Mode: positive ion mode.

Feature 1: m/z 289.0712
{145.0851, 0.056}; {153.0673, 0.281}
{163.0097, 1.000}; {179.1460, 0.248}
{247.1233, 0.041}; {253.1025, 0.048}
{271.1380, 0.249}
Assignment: The ion is C15H13O6+. A better scan would help confirm this. Some main peaks are unassigned, so the spectrum may be mixed. Elutes at 1600 s. CE 35.

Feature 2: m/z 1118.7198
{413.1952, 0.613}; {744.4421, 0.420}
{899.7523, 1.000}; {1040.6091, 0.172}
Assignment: Tentative composition C60H96N9O11+. This ion alone may not settle the call. Elutes at 1600 s. CE 35.

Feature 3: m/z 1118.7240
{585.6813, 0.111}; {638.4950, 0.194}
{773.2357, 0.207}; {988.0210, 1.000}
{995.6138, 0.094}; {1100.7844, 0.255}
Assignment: Tentative composition C60H96N9O11+. This ion alone may not settle the call. Some main peaks are unassigned, so the spectrum may be mixed. Elutes at 1602 s. CE 35.

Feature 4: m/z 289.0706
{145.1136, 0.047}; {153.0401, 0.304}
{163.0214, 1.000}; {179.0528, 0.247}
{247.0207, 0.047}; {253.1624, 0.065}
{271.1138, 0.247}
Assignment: The ion is C15H13O6+. A better scan would help confirm this. Some main peaks are unassigned, so the spectrum may be mixed. Elutes at 1602 s. CE 35.

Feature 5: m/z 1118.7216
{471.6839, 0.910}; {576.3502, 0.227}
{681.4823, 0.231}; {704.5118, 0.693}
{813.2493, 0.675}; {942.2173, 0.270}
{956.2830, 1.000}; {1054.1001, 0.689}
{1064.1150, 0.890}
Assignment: Tentative composition C60H96N9O11+. This ion alone may not settle the call. Some main peaks are unassigned, so the spectrum may be mixed. Elutes at 1604 s. CE 35.

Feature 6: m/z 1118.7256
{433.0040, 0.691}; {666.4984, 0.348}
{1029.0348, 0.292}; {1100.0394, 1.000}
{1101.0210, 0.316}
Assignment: Tentative composition C60H96N9O11+. This ion alone may not settle the call. Some main peaks are unassigned, so the spectrum may be mixed. Elutes at 1606 s. CE 35.

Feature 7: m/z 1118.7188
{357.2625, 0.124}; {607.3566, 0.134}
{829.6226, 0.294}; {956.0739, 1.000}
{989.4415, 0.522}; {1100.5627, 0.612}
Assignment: Tentative composition C60H96N9O11+. This ion alone may not settle the call. Some main peaks are unassigned, so the spectrum may be mixed. Elutes at 1608 s. CE 35.

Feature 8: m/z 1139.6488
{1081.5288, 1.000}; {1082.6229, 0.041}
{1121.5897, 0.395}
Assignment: Tentative composition C60H92KN8O11+. This ion alone may not settle the call. Some main peaks are unassigned, so the spectrum may be mixed. Elutes at 1609 s. CE 35.

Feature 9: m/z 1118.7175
{669.2886, 1.000} C32H41N6O10+; {877.4927, 0.183} C48H69N4O11+
{888.7374, 0.519}; {1064.5354, 0.387}
{1073.2448, 0.223}
Assignment: Tentatively Aureobasidin A, CCC(C)C1NC(=O)C2CCCN2C(=O)C(Cc2ccccc2)N(C)C(=O)C(Cc2ccccc2)NC(=O)C(C(C)C)N(C)C(=O)C(C(C)CC)OC(=O)C(C(C)(C)O)N(C)C(=O)C(CC(C)C)NC(=O)C(C(C)C)N(C)C1=O or a related isomer (C60H92N8O11, [M+NH4]+). This ion alone may not settle the call. Estimated probability 0.52. Elutes at 1615 s. CE 35.

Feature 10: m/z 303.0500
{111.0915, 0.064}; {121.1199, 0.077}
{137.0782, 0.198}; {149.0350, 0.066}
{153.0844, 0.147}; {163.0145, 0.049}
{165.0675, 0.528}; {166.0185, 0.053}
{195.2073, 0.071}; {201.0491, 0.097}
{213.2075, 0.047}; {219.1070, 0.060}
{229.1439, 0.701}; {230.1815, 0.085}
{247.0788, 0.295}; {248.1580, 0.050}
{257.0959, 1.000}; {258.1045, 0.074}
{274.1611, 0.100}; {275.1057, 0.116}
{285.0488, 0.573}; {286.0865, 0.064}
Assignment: Tentative composition C15H11O7+. A better scan would help confirm this. Some main peaks are unassigned, so the spectrum may be mixed. Elutes at 1625 s. CE 35.

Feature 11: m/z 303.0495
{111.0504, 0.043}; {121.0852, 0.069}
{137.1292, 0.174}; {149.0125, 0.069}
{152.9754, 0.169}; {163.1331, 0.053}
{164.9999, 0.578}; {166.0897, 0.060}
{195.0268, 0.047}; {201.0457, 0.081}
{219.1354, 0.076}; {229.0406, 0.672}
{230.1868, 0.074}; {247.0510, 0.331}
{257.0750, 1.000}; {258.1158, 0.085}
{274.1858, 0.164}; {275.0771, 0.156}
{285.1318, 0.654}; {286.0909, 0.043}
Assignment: Tentative composition C15H11O7+. A better scan would help confirm this. Some main peaks are unassigned, so the spectrum may be mixed. Elutes at 1629 s. CE 35.

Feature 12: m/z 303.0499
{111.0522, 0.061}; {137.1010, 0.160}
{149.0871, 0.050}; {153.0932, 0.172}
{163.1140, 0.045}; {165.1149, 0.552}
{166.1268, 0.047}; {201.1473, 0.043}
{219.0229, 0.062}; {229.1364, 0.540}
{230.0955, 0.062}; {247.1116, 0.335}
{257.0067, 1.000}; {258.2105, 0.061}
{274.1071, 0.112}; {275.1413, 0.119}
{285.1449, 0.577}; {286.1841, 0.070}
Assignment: Tentative composition C15H11O7+. A better scan would help confirm this. Some main peaks are unassigned, so the spectrum may be mixed. Elutes at 1631 s. CE 35.

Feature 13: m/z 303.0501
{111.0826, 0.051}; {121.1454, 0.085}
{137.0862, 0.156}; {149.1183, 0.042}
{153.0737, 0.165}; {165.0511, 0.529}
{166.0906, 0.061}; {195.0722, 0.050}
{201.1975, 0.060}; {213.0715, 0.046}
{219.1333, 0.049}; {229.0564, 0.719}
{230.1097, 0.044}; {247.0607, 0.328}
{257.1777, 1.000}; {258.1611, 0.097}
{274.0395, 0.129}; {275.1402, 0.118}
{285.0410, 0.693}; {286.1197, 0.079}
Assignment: Tentative composition C15H11O7+. Some main peaks are unassigned, so the spectrum may be mixed. Elutes at 1635 s. CE 35.

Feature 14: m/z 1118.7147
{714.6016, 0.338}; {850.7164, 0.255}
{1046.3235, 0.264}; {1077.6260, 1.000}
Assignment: Tentative composition C60H96N9O11+. This ion alone may not settle the call. Some main peaks are unassigned, so the spectrum may be mixed. Elutes at 1644 s. CE 35.

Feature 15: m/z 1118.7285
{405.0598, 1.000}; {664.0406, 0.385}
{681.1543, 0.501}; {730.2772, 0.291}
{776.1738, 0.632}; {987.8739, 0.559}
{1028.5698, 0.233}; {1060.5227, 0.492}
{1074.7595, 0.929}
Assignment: Tentative composition C60H96N9O11+. This ion alone may not settle the call. Some main peaks are unassigned, so the spectrum may be mixed. Elutes at 1646 s. CE 35.

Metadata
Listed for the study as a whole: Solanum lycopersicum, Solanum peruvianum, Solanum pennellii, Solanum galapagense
Acquired on: LTQ-FT (Thermo Fisher Scientific)
Sample metadata: tissue: fruit; cultivar: LA1408; organism: Solanum galapagense
Dataset: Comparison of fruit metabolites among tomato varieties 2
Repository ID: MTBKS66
